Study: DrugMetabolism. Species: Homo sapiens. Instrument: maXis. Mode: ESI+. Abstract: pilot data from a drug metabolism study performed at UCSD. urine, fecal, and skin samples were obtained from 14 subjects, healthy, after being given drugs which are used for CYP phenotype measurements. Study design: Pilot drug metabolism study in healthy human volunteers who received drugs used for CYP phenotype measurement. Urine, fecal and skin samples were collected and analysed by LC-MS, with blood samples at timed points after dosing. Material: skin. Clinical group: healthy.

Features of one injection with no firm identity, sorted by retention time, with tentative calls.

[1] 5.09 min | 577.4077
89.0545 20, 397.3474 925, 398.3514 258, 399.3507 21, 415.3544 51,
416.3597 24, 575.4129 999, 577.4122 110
Ion formula probably C34H57O7+. A better scan would help confirm this.

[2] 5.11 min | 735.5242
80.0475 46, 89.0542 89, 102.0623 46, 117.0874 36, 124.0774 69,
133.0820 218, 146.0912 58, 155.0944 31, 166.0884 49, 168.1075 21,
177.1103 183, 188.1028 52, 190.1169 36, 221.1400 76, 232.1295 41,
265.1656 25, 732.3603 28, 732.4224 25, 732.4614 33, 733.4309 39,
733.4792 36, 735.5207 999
Ion formula probably C37H76NaO12+. This ion alone may not settle the call.

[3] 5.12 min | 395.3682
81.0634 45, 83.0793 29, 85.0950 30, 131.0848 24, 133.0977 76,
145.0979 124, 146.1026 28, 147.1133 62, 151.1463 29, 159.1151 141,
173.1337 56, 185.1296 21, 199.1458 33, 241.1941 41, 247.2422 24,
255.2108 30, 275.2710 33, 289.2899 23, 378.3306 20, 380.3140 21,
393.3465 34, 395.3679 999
Ion formula probably C29H47+. A better scan would help confirm this.
